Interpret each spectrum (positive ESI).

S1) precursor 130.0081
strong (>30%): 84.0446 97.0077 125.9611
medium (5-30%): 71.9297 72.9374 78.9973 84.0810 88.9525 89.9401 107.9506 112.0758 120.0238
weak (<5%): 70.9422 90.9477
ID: Formula: undetermined. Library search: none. tR 3.1 min.

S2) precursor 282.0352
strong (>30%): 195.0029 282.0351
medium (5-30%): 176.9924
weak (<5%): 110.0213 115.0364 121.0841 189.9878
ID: Tentatively glycero-3-phosphoserine, NC(COP(=O)(O)OCC(O)CO)C(=O)O (C6H14NO8P, [M+Na]+). Confidence 0.68. tR 3.2 min.
Chance of each structure for C6H14NO8P [M+Na]+: 0.68 glycero-3-phosphoserine, NC(COP(=O)(O)OCC(O)CO)C(=O)O; 0.07 NC(COP(=O)(O)OC(CO)CO)C(=O)O; 0.25 none of these

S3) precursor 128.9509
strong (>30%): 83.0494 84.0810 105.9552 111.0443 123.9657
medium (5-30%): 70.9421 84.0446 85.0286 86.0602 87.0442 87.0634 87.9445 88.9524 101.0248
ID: Formula: undetermined. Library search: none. tR 3.0 min.

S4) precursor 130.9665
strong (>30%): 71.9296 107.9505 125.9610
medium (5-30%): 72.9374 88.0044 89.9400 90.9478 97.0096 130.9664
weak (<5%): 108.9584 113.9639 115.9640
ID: Likely inorganic or metal-containing ion. Confidence 0.80. tR 3.2 min.

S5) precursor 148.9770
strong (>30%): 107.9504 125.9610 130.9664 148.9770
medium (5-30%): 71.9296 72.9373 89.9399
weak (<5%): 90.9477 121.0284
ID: Likely inorganic or metal-containing ion. Confidence 0.80. tR 3.3 min.

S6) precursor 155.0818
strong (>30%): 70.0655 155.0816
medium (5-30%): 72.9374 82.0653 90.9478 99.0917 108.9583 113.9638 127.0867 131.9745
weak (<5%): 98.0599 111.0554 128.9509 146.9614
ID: Losses from the precursor: CO to 127.0867. [M+H]+ of C7H10N2O2; probably Cyclo-prolylglycine, O=C1NCC(=O)N2CCCC12 or a near isomer. tR 3.0 min.

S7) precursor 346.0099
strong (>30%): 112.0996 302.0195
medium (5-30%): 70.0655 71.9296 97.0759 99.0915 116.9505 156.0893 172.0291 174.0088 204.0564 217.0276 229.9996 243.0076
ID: Losses from the precursor: CO2 to 302.0195. Low-mass fragments fit 99.0915 C5H11N2+, 97.0759 C5H9N2+, 70.0655 C4H8N+. Commonly read as 70.0655 (proline immonium), though other structures fit. Formula: undetermined. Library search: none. tR 3.1 min.

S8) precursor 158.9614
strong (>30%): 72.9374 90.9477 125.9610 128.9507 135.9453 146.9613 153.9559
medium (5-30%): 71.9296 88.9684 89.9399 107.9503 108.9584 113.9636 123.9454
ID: Likely inorganic or metal-containing ion. Confidence 0.80. tR 3.3 min.

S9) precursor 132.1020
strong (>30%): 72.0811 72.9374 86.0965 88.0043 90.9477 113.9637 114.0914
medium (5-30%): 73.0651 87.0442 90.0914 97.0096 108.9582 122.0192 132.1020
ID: Losses from the precursor: H2O to 114.0914, C2H2O to 90.0914, CH2O2 to 86.0965, C2H4O2 to 72.0811. Ion C6H14NO2+, likely [M+H]+ of C6H13NO2; structure open. Much of the strong signal is not assigned to this ion. tR 2.8 min.

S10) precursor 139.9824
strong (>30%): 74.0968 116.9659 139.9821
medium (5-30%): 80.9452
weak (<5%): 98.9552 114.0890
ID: Likely inorganic or metal-containing ion. Confidence 0.80. tR 3.1 min.

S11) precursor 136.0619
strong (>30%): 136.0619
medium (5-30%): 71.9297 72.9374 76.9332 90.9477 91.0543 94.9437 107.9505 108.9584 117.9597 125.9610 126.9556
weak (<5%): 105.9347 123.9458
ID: Best ion formula, uncertain: C5H6N5+. tR 3.1 min.

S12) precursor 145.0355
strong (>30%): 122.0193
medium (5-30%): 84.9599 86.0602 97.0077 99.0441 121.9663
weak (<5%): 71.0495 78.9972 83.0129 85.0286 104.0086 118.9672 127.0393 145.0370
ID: Low-mass fragments fit 99.0441 C5H7O2+. Formula: undetermined. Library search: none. tR 3.1 min.

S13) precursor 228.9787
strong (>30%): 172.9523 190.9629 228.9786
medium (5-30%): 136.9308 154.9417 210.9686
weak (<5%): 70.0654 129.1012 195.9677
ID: Likely inorganic or metal-containing ion. Confidence 0.80. tR 3.2 min.

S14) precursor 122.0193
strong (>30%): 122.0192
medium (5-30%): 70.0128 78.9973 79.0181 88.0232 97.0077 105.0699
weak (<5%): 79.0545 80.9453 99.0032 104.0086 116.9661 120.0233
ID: Losses from the precursor: H2O to 104.0086. Formula: undetermined. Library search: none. tR 3.2 min.

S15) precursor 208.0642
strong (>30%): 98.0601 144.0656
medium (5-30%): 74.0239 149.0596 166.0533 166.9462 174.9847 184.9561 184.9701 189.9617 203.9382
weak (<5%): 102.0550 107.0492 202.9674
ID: Tentatively N-Acetylmethionine sulfoxide, CC(=O)NC(CCS(C)=O)C(=O)O (C7H13NO4S, [M+H]+). Likely class: Carboxylic acids and derivatives. Confidence 0.53. tR 3.1 min.
Chance of each structure for C7H13NO4S [M+H]+: 0.53 N-Acetylmethionine sulfoxide, CC(=O)NC(CCS(C)=O)C(=O)O; 0.47 none of these

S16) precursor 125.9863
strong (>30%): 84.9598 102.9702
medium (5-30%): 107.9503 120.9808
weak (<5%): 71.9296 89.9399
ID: Reads as calcium adduct ion (CaC3H4NO2+). Confidence 0.65. tR 3.3 min.

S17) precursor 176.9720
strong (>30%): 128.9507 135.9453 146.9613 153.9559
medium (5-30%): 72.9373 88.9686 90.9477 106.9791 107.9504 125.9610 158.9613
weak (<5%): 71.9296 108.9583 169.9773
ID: Likely inorganic or metal-containing ion. Confidence 0.80. tR 3.2 min.

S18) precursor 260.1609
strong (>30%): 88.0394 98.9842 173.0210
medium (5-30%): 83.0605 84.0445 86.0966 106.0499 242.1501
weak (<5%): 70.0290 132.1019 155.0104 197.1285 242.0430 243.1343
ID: Best ion formula, uncertain: C11H22N3O4+. Confidence 0.76. tR 3.1 min.

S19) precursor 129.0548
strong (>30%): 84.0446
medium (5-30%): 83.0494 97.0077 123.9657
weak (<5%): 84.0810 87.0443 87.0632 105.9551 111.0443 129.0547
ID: Losses from the precursor: CH2O2 to 83.0494. Best ion formula, uncertain: C6H9O3+. The call may need more than this one scan. Much of the strong signal is not assigned to this ion. tR 2.9 min.

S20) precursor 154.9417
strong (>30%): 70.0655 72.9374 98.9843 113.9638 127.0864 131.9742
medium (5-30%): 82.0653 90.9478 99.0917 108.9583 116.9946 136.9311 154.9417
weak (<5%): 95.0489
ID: Formula: undetermined. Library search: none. tR 3.2 min.

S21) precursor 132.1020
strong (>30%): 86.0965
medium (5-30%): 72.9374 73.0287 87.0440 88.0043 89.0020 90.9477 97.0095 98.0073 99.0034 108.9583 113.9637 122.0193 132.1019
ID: Losses from the precursor: CH2O2 to 86.0965. Tentatively Leucine, CC(C)CC(N)C(=O)O or a related isomer (C6H13NO2, [M+H]+). Much of the strong signal is not assigned to this ion. tR 3.2 min.

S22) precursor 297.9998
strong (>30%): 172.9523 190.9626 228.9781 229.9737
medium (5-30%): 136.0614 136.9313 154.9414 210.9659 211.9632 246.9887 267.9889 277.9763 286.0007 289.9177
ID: Likely inorganic or metal-containing ion. Confidence 0.80. tR 3.3 min.

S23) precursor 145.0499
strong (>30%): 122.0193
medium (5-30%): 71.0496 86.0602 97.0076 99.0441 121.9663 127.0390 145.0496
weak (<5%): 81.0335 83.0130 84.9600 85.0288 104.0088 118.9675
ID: Losses from the precursor: CH2O2 to 99.0441. Ion formula C6H9O4+; adduct and structure open. Much of the strong signal is not assigned to this ion. tR 3.0 min.

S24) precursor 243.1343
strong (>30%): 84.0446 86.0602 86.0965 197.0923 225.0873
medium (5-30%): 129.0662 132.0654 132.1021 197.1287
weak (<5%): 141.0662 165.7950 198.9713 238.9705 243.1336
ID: Losses from the precursor: CH2O2 to 197.1287, C2H6O to 197.0923. Ion C11H19N2O4+, likely [M+H]+ of C11H18N2O4; structure open. Likely class: Carboxylic acids and derivatives. Confidence 0.75. tR 3.1 min.
Chance of each structure for C11H18N2O4 [M+H]+: 0.10 Pyroglutamylleucine, CC(C)CC(NC(=O)C1CCC(=O)N1)C(=O)O; 0.90 none of these

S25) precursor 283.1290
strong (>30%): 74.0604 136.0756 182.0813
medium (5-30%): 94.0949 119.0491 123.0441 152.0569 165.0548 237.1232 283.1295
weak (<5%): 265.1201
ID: Losses from the precursor: CH2O2 to 237.1232. [M+H]+ of C13H18N2O5; probably Thr-Tyr, CC(O)C(N)C(=O)NC(Cc1ccc(O)cc1)C(=O)O or a near isomer. Likely class: Carboxylic acids and derivatives. Confidence 0.76. tR 2.8 min.
Chance of each structure for C13H18N2O5 [M+H]+: 0.76 Thr-Tyr, CC(O)C(N)C(=O)NC(Cc1ccc(O)cc1)C(=O)O; 0.24 none of these

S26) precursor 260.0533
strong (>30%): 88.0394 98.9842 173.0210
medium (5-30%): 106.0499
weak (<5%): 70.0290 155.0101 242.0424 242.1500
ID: [M+H]+ of C6H14NO8P, probably glycero-3-phosphoserine, NC(COP(=O)(O)OCC(O)CO)C(=O)O. Likely class: Glycerophospholipids. Confidence 0.75. tR 3.2 min.
Chance of each structure for C6H14NO8P [M+H]+: 0.75 glycero-3-phosphoserine, NC(COP(=O)(O)OCC(O)CO)C(=O)O; 0.05 NC(COP(=O)(O)OC(CO)CO)C(=O)O; 0.20 none of these

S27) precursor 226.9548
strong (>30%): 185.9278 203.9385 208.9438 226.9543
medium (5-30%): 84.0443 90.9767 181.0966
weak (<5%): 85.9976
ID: Likely inorganic or metal-containing ion. Confidence 0.80. tR 3.0 min.

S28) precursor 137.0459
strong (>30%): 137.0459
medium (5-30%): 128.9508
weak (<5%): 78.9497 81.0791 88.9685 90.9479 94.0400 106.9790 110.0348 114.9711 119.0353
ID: Losses from the precursor: H2O to 119.0353, HCN to 110.0348, HNCO to 94.0400. Ion formula C5H5N4O+; adduct and structure open. tR 3.0 min.

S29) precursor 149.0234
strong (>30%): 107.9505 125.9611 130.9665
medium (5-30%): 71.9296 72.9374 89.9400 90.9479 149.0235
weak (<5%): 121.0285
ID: Likely inorganic or metal-containing ion. Confidence 0.80. tR 3.1 min.

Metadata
Organisms in the study include: Penicillium, Ampelomyces
Mass spectrometer: Q Exactive
Method: Q Exactive, Scherzo column
Material: fungal mycelium culture extract
Time: 1 week
Dataset: Fungal symbiont annotation validation
